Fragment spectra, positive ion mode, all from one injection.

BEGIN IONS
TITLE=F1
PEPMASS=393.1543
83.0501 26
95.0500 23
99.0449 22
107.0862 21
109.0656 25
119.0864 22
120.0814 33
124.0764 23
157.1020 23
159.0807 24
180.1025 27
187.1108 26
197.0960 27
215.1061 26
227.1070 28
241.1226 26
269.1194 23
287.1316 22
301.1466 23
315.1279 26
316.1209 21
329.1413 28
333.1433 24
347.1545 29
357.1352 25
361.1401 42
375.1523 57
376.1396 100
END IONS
Losses from the precursor: 2 H2O to 357.1352. Small ions: 157.1020 C12H13+, 124.0764 C7H10NO+, 120.0814 C8H10N+, 119.0864 C9H11+, 109.0656 C7H9O+, 107.0862 C8H11+, 99.0449 C5H7O2+, 95.0500 C6H7O+, 83.0501 C5H7O+. Commonly read as 120.0814 (phenylalanine immonium), though other structures fit. tR 291 s.

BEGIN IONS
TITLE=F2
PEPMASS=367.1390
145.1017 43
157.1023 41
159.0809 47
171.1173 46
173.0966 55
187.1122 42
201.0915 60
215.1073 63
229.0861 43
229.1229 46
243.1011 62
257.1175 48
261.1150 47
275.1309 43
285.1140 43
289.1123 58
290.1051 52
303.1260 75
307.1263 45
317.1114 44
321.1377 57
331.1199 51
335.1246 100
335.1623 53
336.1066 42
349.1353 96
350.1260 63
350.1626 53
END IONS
Tentative composition C18H23O8+. A better scan would help confirm this. tR 294 s.

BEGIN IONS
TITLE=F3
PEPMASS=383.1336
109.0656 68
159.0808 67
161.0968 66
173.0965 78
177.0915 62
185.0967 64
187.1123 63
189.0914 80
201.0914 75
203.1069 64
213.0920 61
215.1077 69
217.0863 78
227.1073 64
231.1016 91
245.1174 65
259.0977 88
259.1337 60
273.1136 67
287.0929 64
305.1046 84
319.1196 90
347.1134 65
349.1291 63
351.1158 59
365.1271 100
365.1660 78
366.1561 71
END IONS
Likely formula C18H22O9 ([M+H]+, ion C18H23O9+). tR 294 s.
Assigned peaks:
- m/z 109.0656 C7H9O+
- m/z 159.0808 C11H11O+
- m/z 161.0968 C11H13O+
- m/z 173.0965 C12H13O+
- m/z 177.0915 C11H13O2+
- m/z 185.0967 C13H13O+
- m/z 187.1123 C13H15O+
- m/z 189.0914 C12H13O2+
- m/z 201.0914 C13H13O2+
- m/z 203.1069 C13H15O2+
- m/z 213.0920 C14H13O2+
- m/z 215.1077 C14H15O2+
- m/z 217.0863 C13H13O3+
- m/z 227.1073 C15H15O2+
- m/z 259.0977 C15H15O4+
- m/z 259.1337 C16H19O3+
- m/z 273.1136 C16H17O4+
- m/z 287.0929 C16H15O5+ (loss of C2H8O4)
- m/z 305.1046 C16H17O6+ (loss of C2H6O3)
- m/z 319.1196 C17H19O6+ (loss of CH2O2 + H2O)
- m/z 347.1134 C18H19O7+ (loss of 2 H2O)

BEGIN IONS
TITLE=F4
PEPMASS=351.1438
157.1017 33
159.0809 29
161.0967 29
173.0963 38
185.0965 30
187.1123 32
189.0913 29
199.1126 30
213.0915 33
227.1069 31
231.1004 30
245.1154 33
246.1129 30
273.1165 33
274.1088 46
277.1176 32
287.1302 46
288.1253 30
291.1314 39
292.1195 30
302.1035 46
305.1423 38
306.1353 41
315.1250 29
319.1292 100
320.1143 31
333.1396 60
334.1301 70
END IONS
Losses from the precursor: 2 H2O to 315.1250, CH2O2 + H2O to 287.1302, C6H10O5 to 189.0913. Small ions: 157.1017 C12H13+. tR 294 s.

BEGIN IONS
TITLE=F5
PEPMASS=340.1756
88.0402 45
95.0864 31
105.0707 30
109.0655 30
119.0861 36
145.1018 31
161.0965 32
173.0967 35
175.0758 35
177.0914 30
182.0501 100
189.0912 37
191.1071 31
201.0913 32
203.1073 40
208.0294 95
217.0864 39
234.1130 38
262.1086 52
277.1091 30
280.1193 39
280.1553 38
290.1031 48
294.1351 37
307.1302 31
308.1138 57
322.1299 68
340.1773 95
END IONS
Tentative composition C17H26NO6+. tR 294 s.
Assigned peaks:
- m/z 88.0402 C3H6NO2+
- m/z 95.0864 C7H11+
- m/z 105.0707 C8H9+
- m/z 109.0655 C7H9O+
- m/z 119.0861 C9H11+
- m/z 161.0965 C11H13O+
- m/z 173.0967 C12H13O+
- m/z 175.0758 C11H11O2+
- m/z 177.0914 C11H13O2+
- m/z 189.0912 C12H13O2+
- m/z 191.1071 C12H15O2+
- m/z 203.1073 C13H15O2+
- m/z 234.1130 C13H16NO3+
- m/z 262.1086 C14H16NO4+ (loss of C3H10O2)
- m/z 277.1091 C15H17O5+ (loss of C2H9NO)
- m/z 280.1193 C14H18NO5+ (loss of C3H8O)
- m/z 280.1553 C15H22NO4+ (loss of C2H4O2)
- m/z 294.1351 C15H20NO5+ (loss of C2H6O)
- m/z 340.1773 C17H26NO6+ (precursor)

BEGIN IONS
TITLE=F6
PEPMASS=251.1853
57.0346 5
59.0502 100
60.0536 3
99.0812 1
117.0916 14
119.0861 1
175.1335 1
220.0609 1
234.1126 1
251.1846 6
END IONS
Tentative composition C12H27O5+. The call may need more than this one scan. tR 296 s.
Assigned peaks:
- m/z 57.0346 C3H5O+
- m/z 59.0502 C3H7O+
- m/z 117.0916 C6H13O2+
- m/z 251.1846 C12H27O5+ (precursor)
Candidates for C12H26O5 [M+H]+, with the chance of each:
- Tetrapropylene glycol, CC(O)COC(C)COC(C)COC(C)CO, p=21%
- not listed, p=79%

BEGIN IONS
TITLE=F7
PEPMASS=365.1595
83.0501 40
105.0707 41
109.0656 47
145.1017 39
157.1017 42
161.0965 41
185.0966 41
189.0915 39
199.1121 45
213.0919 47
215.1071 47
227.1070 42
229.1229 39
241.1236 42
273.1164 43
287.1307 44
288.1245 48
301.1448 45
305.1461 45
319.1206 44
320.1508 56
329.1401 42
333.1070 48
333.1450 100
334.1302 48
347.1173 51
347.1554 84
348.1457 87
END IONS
Likely formula C19H24O7 ([M+H]+, ion C19H25O7+). tR 300 s.
Assigned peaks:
- m/z 83.0501 C5H7O+
- m/z 105.0707 C8H9+
- m/z 109.0656 C7H9O+
- m/z 157.1017 C12H13+
- m/z 161.0965 C11H13O+
- m/z 185.0966 C13H13O+
- m/z 189.0915 C12H13O2+
- m/z 199.1121 C14H15O+
- m/z 213.0919 C14H13O2+
- m/z 215.1071 C14H15O2+
- m/z 227.1070 C15H15O2+
- m/z 229.1229 C15H17O2+
- m/z 241.1236 C16H17O2+
- m/z 301.1448 C18H21O4+ (loss of CH2O2 + H2O)
- m/z 329.1401 C19H21O5+ (loss of 2 H2O)

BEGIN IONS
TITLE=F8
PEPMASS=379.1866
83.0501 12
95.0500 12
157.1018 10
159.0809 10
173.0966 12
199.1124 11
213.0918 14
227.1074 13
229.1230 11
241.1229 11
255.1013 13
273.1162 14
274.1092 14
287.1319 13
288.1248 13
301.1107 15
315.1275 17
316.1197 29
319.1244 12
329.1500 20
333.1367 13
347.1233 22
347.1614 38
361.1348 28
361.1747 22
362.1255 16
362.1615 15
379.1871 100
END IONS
Losses from the precursor: NH3 to 362.1615, CH4O to 347.1614, C3H9NO2 to 288.1248. Small ions: 157.1018 C12H13+, 95.0500 C6H7O+, 83.0501 C5H7O+. tR 302 s.

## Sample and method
Source given for the study: environmental samples
Preparation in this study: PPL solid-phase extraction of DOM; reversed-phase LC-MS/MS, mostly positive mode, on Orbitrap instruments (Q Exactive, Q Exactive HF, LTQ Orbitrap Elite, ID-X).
Extract: PPL solid-phase extraction
Material: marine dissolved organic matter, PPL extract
Method: laboratory 12
Title: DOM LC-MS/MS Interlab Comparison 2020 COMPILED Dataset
